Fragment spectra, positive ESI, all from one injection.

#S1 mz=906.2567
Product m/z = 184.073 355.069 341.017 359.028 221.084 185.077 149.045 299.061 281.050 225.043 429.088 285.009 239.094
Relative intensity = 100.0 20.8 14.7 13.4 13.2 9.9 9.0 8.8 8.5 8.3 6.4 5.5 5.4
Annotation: Reads as siloxane background ion. Estimated probability 0.95. It comes off at 24.2 min.

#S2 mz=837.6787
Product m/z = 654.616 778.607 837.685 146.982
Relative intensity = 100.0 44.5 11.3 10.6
annotation = - [C44H86NNaO6P+ (C3H9N lost)] [C47H95N2NaO6P+ (precursor)] [C2H5NaO4P+]
Annotation: Probably SM 42:1;O2, C47H95N2O6P, as [M+Na]+. Estimated probability 0.83. It comes off at 24.4 min.

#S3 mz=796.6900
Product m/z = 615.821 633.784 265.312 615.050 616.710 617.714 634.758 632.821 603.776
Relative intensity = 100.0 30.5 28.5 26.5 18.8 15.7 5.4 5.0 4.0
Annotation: Ion formula probably C48H92NO7+. What was isolated is the M+2 isotope of that ion. It comes off at 24.5 min.

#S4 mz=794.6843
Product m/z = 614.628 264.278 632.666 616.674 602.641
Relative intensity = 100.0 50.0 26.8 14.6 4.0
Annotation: Ion formula C48H92NO7+; adduct and structure open. This scan alone may not settle the call. It comes off at 24.6 min.

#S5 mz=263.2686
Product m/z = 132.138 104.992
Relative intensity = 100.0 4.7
annotation = [C7H18NO+] -
Annotation: Ion formula probably C14H35N2O2+. Estimated probability 0.74. It comes off at 24.6 min.

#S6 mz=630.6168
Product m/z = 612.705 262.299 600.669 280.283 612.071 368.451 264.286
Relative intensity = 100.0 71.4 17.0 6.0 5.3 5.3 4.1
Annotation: Ion formula C42H80NO2+; adduct and structure open. This scan alone may not settle the call. Some main peaks are unassigned, so the spectrum may be mixed. It comes off at 24.7 min.

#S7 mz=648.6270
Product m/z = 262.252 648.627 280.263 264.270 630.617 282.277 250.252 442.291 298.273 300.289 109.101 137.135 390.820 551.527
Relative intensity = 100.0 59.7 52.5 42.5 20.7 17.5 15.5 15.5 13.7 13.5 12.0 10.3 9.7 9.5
annotation = [C18H32N+] [C42H82NO3+ (precursor)] [C18H34NO+] - [C42H80NO2+ (H2O lost)] - [C17H32N+] - [C18H36NO2+] [C18H38NO2+] [C8H13+] - - -
Annotation: Tentatively the lipid Cer 42:2;O2 (C42H81NO3, [M+H]+). Estimated probability 0.62. It comes off at 24.7 min.

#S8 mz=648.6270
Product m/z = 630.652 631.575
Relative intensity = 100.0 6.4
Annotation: Ion formula C42H82NO3+; adduct and structure open. This scan alone may not settle the call. Some main peaks are unassigned, so the spectrum may be mixed. It comes off at 24.7 min.

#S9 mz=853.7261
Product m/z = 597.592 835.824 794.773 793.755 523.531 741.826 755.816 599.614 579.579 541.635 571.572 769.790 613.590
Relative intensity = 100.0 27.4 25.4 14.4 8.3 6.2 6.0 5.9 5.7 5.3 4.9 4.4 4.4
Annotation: Ion formula probably C55H97O6+. This scan alone may not settle the call. It comes off at 25.0 min.

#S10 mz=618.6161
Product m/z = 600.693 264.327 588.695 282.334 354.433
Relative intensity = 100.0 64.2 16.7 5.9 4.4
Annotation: Reads as inorganic or metal-containing ion. This scan alone may not settle the call. Estimated probability 0.78. It comes off at 25.0 min.

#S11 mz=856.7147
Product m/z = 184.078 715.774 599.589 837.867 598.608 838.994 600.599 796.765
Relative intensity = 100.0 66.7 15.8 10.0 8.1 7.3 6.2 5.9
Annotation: Ion formula probably C50H99NO7P+. This scan alone may not settle the call. Some main peaks are unassigned, so the spectrum may be mixed. It comes off at 25.0 min.

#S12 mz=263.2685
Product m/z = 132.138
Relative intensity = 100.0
annotation = [C7H18NO+]
Annotation: Ion formula probably C14H35N2O2+. Estimated probability 0.74. It comes off at 25.0 min.

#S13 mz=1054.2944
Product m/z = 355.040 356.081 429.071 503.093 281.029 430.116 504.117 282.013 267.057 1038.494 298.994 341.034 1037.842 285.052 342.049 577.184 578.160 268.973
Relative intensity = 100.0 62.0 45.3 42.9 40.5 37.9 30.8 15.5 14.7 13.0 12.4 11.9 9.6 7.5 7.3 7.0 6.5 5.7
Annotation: Reads as siloxane background ion. This scan alone may not settle the call. Estimated probability 0.93. It comes off at 25.2 min.

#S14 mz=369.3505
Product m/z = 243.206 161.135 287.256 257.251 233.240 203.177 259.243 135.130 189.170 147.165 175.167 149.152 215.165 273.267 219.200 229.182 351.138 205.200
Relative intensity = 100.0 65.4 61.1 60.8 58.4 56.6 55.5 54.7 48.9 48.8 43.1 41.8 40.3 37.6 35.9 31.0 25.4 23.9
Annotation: Ion formula probably C27H45+. This scan alone may not settle the call. Some main peaks are unassigned, so the spectrum may be mixed. It comes off at 25.3 min.

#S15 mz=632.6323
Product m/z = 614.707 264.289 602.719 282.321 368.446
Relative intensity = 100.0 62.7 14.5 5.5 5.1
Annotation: Ion formula probably C42H82NO2+. This scan alone may not settle the call. Some main peaks are unassigned, so the spectrum may be mixed. It comes off at 25.5 min.

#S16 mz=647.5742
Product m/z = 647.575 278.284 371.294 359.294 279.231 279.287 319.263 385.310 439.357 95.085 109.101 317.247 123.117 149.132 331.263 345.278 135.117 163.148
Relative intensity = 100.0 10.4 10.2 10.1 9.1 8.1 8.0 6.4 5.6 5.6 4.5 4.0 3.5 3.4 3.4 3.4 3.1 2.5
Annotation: Fragments with one fitting formula: 163.148 C12H19+, 149.132 C11H17+, 135.117 C10H15+, 123.117 C9H15+, 109.101 C8H13+, 95.085 C7H11+. Formula: undetermined. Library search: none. It comes off at 25.5 min.

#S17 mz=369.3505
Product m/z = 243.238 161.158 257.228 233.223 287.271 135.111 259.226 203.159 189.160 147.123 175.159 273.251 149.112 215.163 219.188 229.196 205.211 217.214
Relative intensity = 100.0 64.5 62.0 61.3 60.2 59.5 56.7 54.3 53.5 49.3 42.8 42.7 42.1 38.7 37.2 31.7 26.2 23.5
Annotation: Ion formula C27H45+; adduct and structure open. This scan alone may not settle the call. Some main peaks are unassigned, so the spectrum may be mixed. It comes off at 25.6 min.

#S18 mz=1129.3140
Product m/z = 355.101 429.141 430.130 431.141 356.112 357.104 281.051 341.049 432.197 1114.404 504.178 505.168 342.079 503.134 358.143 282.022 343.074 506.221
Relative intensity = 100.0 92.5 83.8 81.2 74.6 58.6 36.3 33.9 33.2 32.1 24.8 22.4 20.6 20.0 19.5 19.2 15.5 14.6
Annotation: Reads as siloxane background ion. This scan alone may not settle the call. Estimated probability 0.93. It comes off at 25.6 min.

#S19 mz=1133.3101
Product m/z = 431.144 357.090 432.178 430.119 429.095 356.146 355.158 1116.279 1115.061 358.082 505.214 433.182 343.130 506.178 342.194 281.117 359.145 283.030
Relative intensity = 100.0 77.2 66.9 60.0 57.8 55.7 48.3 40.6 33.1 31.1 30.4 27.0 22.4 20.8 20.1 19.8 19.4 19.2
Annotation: Reads as siloxane background ion. This scan alone may not settle the call. Estimated probability 0.93. It comes off at 25.6 min.

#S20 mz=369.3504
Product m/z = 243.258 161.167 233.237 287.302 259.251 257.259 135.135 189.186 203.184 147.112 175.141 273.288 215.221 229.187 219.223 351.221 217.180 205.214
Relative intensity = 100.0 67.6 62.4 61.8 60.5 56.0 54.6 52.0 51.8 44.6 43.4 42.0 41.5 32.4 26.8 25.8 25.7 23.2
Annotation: Ion formula probably C27H45+. This scan alone may not settle the call. Some main peaks are unassigned, so the spectrum may be mixed. It comes off at 25.7 min.

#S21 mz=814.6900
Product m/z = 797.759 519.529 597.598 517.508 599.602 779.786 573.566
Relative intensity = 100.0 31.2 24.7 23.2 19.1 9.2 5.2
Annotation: Ion formula C51H92NO6+; adduct and structure open. This scan alone may not settle the call. Some main peaks are unassigned, so the spectrum may be mixed. It comes off at 25.8 min.

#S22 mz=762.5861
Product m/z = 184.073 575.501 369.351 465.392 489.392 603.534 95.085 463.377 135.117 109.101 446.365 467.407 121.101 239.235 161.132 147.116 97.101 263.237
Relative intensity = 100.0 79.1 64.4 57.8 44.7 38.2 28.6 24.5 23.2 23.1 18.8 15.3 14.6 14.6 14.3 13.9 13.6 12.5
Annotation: Fragments with one fitting formula: 161.132 C12H17+, 147.116 C11H15+, 135.117 C10H15+, 121.101 C9H13+, 109.101 C8H13+, 97.101 C7H13+, 95.085 C7H11+. Formula: undetermined. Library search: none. It comes off at 25.8 min.

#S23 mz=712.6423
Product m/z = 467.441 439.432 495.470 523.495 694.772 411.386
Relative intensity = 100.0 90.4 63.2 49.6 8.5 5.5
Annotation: Ion formula C43H86NO6+; adduct and structure open. This scan alone may not settle the call. It comes off at 26.0 min.

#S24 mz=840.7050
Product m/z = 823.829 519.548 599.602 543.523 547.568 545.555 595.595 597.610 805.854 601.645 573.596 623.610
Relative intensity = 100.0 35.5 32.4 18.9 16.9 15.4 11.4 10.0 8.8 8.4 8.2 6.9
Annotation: Ion formula probably C53H94NO6+. It comes off at 26.0 min.

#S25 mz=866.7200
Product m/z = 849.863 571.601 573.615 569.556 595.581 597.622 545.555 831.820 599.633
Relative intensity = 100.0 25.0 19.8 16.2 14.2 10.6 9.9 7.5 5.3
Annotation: Ion formula probably C55H96NO6+. Some main peaks are unassigned, so the spectrum may be mixed. It comes off at 26.1 min.

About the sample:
Source: Homo sapiens
MS platform: LTQ Velos ETD
Method: LC-MS/MS lipidomics positive mode
Clinical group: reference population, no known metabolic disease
Material: blood plasma
Title: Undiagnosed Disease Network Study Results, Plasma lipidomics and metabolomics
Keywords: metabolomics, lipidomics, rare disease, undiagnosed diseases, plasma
